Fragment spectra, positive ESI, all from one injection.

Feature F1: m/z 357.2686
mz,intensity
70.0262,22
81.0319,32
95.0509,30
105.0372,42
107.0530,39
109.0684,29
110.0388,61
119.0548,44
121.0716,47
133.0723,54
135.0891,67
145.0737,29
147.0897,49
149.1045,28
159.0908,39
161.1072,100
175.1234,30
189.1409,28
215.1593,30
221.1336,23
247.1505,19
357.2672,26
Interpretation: No confident formula. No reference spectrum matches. tR 256 s.

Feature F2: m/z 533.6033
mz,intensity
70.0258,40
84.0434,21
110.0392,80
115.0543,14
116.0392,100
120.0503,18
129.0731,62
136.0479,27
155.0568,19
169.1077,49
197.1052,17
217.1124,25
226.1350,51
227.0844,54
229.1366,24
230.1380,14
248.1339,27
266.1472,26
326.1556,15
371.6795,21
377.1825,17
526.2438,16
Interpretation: By mass alone: 169.1077 C7H13N4O+, 115.0543 C9H7+. No confident formula. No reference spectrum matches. tR 258 s.

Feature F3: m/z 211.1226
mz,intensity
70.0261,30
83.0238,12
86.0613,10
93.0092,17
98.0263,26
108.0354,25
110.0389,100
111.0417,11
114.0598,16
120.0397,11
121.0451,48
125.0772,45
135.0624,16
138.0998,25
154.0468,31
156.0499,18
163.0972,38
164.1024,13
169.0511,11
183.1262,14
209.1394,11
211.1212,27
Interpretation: Neutral losses: CO to 183.1262. No confident formula. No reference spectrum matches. tR 258 s.

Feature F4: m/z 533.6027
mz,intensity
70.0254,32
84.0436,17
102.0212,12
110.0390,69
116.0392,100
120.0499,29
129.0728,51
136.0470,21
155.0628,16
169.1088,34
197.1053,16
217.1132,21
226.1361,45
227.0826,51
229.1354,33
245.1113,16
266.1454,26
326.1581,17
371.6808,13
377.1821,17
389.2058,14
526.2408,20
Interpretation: By mass alone: 84.0436 C4H6NO+. No confident formula. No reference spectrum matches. tR 251 s.

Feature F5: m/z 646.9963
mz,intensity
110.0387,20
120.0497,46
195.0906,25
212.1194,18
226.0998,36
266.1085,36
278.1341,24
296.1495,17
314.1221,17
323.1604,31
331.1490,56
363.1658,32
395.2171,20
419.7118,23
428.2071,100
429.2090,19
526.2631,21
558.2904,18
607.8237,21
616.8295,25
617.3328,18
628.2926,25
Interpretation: No confident formula. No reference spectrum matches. tR 248 s.

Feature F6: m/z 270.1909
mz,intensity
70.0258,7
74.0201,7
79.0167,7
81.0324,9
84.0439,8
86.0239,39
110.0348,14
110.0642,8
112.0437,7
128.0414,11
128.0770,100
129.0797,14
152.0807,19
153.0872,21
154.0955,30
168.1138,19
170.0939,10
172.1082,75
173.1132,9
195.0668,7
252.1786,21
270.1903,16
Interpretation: Neutral losses: H2O to 252.1786. By mass alone: 110.0348 C4H4N3O+. No confident formula. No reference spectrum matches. tR 246 s.

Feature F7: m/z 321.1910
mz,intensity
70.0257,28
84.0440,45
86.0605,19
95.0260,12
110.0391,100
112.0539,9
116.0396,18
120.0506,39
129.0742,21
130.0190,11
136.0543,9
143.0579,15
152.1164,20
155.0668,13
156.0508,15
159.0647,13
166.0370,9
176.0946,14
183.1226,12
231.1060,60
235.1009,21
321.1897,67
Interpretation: By mass alone: 86.0605 C4H8NO+, 84.0440 C4H6NO+. No confident formula. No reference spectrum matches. tR 256 s.

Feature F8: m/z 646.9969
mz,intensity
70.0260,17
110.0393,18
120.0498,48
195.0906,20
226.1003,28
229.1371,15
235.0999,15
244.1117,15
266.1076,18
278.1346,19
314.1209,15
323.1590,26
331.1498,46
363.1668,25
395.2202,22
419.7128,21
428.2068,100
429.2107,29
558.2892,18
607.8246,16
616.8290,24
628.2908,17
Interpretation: No confident formula. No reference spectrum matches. tR 251 s.

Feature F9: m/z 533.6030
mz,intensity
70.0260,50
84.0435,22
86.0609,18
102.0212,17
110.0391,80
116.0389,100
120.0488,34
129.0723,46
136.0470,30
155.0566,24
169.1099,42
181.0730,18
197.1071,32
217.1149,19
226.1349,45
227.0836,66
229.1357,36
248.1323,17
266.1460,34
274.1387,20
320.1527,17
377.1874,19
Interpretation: No confident formula. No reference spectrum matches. tR 259 s.

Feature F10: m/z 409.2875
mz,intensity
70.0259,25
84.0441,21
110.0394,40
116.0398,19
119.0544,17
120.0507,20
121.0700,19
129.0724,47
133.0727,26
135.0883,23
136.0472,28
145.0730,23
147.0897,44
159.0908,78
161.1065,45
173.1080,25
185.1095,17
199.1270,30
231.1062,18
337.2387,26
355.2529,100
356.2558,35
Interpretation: By mass alone: 161.1065 C10H13N2+, 84.0441 C4H6NO+. No confident formula. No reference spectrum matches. tR 245 s.

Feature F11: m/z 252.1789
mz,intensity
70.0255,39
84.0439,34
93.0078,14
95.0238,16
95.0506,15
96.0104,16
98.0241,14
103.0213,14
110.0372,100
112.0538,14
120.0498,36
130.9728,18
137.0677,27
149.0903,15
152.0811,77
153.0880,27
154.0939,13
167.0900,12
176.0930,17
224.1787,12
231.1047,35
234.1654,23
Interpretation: No confident formula. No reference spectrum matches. tR 255 s.

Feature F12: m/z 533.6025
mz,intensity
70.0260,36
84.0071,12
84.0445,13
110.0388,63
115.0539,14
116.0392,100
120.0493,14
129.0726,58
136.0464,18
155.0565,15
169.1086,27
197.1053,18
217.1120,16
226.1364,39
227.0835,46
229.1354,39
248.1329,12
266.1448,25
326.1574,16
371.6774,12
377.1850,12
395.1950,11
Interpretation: By mass alone: 115.0539 C9H7+, 84.0445 C4H6NO+. No confident formula. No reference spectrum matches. tR 247 s.

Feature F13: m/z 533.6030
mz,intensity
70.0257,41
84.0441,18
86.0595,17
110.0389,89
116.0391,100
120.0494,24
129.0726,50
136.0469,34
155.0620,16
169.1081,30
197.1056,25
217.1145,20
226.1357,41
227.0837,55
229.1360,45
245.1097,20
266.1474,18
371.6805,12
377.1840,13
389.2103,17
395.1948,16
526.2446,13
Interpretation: By mass alone: 169.1081 C7H13N4O+, 86.0595 C4H8NO+, 84.0441 C4H6NO+. No confident formula. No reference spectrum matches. tR 250 s.

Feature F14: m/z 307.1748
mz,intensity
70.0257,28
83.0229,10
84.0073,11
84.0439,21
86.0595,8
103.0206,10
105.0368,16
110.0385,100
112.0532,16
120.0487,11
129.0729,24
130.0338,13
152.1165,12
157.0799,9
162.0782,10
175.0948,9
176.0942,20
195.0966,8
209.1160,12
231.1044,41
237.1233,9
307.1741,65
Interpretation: By mass alone: 86.0595 C4H8NO+, 84.0439 C4H6NO+, 84.0073 C3H2NO2+. No confident formula. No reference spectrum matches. tR 247 s.

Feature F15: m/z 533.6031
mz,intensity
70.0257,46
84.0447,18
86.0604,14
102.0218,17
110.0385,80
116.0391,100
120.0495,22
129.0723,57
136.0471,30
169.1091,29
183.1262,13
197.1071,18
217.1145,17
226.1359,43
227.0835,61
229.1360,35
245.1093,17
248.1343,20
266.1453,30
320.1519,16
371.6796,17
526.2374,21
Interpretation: By mass alone: 86.0604 C4H8NO+, 84.0447 C4H6NO+. No confident formula. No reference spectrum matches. tR 248 s.

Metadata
Species: Paenibacillus
Mass spectrometer: impact HD
This injection: material: bacterial culture extract; time: 48 h; medium: BHI
Title: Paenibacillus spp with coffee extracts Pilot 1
Tags: Paenibacillus, Coffee
Accession: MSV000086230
